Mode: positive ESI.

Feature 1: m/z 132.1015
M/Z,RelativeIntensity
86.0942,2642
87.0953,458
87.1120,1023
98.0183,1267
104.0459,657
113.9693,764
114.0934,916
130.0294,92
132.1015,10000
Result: Ion formula C6H14NO2+; adduct and structure open. Retention time: 235 s.

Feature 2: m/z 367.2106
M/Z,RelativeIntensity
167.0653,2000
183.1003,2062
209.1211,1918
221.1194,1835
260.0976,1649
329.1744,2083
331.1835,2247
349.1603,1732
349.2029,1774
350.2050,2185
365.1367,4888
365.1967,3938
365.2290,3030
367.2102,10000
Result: Best ion formula, uncertain: C18H32NaO6+. The call may need more than this one scan. Much of the strong signal is not assigned to this ion. Retention time: 235 s.

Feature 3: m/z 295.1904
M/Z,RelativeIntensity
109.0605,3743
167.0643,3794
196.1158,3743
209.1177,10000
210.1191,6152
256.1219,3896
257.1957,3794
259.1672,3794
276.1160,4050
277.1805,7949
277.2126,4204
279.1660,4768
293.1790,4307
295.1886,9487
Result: Best ion formula, uncertain: C17H27O4+. Much of the strong signal is not assigned to this ion. Retention time: 237 s.

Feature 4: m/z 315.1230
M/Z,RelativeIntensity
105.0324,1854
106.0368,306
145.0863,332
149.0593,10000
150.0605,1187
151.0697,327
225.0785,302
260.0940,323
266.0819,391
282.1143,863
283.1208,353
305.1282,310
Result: Best ion formula, uncertain: C18H19O5+. This ion alone may not settle the call. Retention time: 239 s.
Fragment ions: m/z 105.0324 C7H5O+; m/z 149.0593 C9H9O2+

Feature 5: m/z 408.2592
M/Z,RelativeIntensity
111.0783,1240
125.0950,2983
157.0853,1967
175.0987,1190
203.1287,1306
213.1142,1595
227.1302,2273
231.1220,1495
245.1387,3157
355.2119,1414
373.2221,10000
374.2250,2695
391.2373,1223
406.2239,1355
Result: Best ion formula, uncertain: C19H38NO8+. This ion alone may not settle the call. Retention time: 241 s.
Fragment ions: m/z 125.0950 C8H13O+; m/z 157.0853 C8H13O3+; m/z 175.0987 C11H13NO+•; m/z 203.1287 C13H17NO+•; m/z 213.1142 C14H15NO+•; m/z 231.1220 C11H19O5+; m/z 245.1387 C12H21O5+; m/z 355.2119 C19H31O6+ (2 H2O + NH3 lost); m/z 373.2221 C19H33O7+ (H2O + NH3 lost)

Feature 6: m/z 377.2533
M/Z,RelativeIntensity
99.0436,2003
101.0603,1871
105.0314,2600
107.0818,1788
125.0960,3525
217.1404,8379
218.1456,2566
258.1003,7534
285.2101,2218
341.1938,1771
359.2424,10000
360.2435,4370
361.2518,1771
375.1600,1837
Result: Ion formula C19H37O7+; adduct and structure open. A better scan would help confirm this. Much of the strong signal is not assigned to this ion. Retention time: 245 s.

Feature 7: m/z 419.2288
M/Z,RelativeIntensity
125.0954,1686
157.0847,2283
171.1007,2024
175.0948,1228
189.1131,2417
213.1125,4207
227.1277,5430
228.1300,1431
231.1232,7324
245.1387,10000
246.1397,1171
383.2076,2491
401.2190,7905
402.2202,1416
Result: Best ion formula, uncertain: C20H35O9+. Retention time: 248 s.
Fragment ions: m/z 125.0954 C8H13O+; m/z 157.0847 C8H13O3+; m/z 171.1007 C9H15O3+; m/z 175.0948 C8H15O4+; m/z 213.1125 C11H17O4+; m/z 227.1277 C12H19O4+; m/z 231.1232 C11H19O5+; m/z 245.1387 C12H21O5+

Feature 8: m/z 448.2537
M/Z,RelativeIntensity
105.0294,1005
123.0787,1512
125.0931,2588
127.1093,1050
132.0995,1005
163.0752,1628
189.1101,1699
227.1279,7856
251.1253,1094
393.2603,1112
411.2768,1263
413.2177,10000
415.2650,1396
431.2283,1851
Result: Best ion formula, uncertain: C21H38NO9+. This ion alone may not settle the call. Retention time: 252 s.
Fragment ions: m/z 163.0752 C10H11O2+; m/z 227.1279 C12H19O4+; m/z 413.2177 C21H33O8+ (H2O + NH3 lost); m/z 431.2283 C21H35O9+ (NH3 lost)

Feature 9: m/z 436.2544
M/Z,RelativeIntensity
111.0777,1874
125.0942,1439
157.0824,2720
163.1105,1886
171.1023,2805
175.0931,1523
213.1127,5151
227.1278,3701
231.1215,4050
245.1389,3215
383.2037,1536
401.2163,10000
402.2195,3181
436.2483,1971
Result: Losses from the precursor: H2O + NH3 to 401.2163. Retention time: 253 s.

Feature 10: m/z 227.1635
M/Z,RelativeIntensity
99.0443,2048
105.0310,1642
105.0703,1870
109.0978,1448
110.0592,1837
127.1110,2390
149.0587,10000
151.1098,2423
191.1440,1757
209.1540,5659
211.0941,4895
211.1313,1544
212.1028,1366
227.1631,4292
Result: Ion formula C13H23O3+; adduct and structure open. A better scan would help confirm this. Much of the strong signal is not assigned to this ion. Retention time: 255 s.

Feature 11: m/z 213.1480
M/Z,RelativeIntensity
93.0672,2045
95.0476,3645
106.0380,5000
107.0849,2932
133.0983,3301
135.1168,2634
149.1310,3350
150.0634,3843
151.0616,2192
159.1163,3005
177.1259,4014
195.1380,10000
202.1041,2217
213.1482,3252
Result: Ion formula C12H21O3+; adduct and structure open. Much of the strong signal is not assigned to this ion. Retention time: 255 s.

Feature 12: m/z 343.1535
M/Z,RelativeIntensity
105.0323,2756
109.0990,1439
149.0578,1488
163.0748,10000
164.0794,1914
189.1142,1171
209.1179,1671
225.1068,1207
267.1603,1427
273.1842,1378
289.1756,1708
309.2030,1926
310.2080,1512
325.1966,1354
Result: Best ion formula, uncertain: C20H23O5+. Retention time: 258 s.

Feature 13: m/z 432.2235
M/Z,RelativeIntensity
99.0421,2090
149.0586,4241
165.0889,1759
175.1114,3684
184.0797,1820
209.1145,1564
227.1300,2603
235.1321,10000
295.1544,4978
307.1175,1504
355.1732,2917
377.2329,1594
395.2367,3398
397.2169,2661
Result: Best ion formula, uncertain: C20H34NO9+. A better scan would help confirm this. Retention time: 259 s.

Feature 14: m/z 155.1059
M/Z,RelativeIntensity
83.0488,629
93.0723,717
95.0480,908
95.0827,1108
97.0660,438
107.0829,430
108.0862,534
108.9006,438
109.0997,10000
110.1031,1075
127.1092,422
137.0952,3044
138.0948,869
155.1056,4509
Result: Best ion formula, uncertain: C9H15O2+. A better scan would help confirm this. Retention time: 262 s.

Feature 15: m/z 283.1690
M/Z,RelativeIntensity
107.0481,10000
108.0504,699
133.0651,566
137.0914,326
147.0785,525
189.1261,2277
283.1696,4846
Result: Candidate ion formulas, none certain: C19H23O2+ (45% of fragment height). The first would be C19H22O2 as [M+H]+. Under C19H23O2+: fragment formulas: 189.1261 C13H17O+, 133.0651 C9H9O+, 107.0481 C7H7O+. Retention time: 264 s.

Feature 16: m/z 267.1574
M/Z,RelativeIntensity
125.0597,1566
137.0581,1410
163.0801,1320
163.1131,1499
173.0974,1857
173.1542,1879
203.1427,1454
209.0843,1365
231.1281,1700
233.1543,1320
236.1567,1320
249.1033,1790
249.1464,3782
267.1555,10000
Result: Losses from the precursor: H2O to 249.1464. Small ions: 125.0597 C7H9O2+. Retention time: 267 s.

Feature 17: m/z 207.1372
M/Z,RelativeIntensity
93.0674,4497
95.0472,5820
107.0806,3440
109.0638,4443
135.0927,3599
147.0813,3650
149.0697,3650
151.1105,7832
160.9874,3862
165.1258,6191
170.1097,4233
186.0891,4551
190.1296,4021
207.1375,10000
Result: Best ion formula, uncertain: C13H19O2+. A better scan would help confirm this. Much of the strong signal is not assigned to this ion. Retention time: 269 s.

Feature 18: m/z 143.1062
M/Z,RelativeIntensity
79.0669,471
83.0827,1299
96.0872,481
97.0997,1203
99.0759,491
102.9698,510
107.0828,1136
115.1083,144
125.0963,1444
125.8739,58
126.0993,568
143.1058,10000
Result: Best ion formula, uncertain: C8H15O2+. A better scan would help confirm this. Retention time: 270 s.

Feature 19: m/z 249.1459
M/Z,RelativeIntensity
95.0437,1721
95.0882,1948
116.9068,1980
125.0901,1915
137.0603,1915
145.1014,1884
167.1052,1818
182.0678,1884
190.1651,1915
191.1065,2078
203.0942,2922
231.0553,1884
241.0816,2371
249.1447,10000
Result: Best ion formula, uncertain: C13H22NaO3+. This ion alone may not settle the call. Much of the strong signal is not assigned to this ion. Retention time: 270 s.

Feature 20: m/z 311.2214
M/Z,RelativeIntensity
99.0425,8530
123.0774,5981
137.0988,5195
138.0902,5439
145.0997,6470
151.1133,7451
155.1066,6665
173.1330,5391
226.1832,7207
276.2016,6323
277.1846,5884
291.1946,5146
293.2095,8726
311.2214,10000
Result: Best ion formula, uncertain: C18H31O4+. Much of the strong signal is not assigned to this ion. Retention time: 270 s.

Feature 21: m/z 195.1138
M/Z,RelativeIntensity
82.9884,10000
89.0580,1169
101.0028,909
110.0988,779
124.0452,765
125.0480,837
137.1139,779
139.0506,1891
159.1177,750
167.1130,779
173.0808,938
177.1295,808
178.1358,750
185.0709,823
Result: Best ion formula, uncertain: C8H20O3P+. The call may need more than this one scan. Retention time: 271 s.
Fragment ions: m/z 82.9884 H4O3P+; m/z 139.0506 C4H12O3P+ (C4H8 lost)

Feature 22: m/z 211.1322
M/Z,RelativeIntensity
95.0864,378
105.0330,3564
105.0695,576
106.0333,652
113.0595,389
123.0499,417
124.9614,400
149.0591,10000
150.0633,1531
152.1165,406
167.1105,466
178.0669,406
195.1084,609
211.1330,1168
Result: Ion formula C12H19O3+; adduct and structure open. A better scan would help confirm this. Retention time: 273 s.
Fragment ions: m/z 105.0330 C7H5O+; m/z 105.0695 C8H9+; m/z 149.0591 C9H9O2+ (C3H10O lost); m/z 211.1330 C12H19O3+ (precursor)

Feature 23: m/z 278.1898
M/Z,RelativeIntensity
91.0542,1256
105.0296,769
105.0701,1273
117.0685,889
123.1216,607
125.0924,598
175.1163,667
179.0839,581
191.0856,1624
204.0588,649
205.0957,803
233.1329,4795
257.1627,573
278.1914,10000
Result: Candidate ion formulas, none certain: C20H24N+ (41% of fragment height). The first would be C20H23N as [M+H]+. Under C20H24N+: assigned ions: 233.1329 C18H17+, 191.0856 C15H11+, 179.0839 C14H11+, 117.0685 C9H9+, 105.0701 C8H9+, 91.0542 C7H7+. Retention time: 274 s.

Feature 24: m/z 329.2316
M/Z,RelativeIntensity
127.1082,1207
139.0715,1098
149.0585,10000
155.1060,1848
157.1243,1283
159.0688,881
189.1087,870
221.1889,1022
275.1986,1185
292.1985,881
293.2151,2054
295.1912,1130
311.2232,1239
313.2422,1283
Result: Best ion formula, uncertain: C18H33O5+. Retention time: 274 s.
Fragment ions: m/z 149.0585 C9H9O2+; m/z 155.1060 C9H15O2+; m/z 221.1889 C15H25O+; m/z 275.1986 C18H27O2+ (3 H2O lost)

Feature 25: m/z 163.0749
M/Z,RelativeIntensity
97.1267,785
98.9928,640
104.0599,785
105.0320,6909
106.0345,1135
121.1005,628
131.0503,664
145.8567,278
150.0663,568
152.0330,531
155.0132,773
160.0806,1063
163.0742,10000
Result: Ion formula C10H11O2+; adduct and structure open. A better scan would help confirm this. Retention time: 277 s.

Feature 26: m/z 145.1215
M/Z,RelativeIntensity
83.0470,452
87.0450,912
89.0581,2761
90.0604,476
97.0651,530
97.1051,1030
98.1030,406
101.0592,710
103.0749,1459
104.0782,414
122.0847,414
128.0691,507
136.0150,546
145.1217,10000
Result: Ion formula C8H17O2+; adduct and structure open. A better scan would help confirm this. Retention time: 278 s.

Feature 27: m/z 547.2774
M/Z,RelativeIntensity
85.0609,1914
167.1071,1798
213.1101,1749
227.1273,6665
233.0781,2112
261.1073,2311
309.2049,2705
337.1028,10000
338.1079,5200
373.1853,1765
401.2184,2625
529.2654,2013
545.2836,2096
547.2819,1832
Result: Candidate ion formulas, none certain: C25H44N2O9P+ (87% of fragment height). Losses from the precursor: H2O to 529.2654, C6H10O4 to 401.2184. Retention time: 279 s.

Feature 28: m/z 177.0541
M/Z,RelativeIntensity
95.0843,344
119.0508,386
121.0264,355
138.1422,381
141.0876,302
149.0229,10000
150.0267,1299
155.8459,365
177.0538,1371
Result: Ion formula C10H9O3+; adduct and structure open. A better scan would help confirm this. Retention time: 281 s.
Fragment ions: m/z 149.0229 C8H5O3+ (C2H4 lost); m/z 177.0538 C10H9O3+ (precursor)
Structure candidates for C10H10O4 [M+H-H2O]+, most likely first: Monoethyl phthalate, CCOC(=O)c1ccccc1C(=O)O: 0.32; other: 0.68

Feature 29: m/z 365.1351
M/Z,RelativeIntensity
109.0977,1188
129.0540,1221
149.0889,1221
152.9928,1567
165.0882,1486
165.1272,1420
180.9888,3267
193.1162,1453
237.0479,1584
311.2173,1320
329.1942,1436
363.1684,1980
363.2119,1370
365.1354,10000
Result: Best ion formula, uncertain: C20H22NaO5+. A better scan would help confirm this. Retention time: 282 s.

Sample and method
Organism or sample type: Homo sapiens
Mass spectrometer: maXis
Study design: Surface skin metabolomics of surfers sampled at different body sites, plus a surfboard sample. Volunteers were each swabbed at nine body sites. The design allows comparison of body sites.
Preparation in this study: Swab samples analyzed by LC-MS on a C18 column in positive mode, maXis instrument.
Method: C18 column, positive mode, maXis
Material: skin swab, nose
Data set: Surferbiome London
Repository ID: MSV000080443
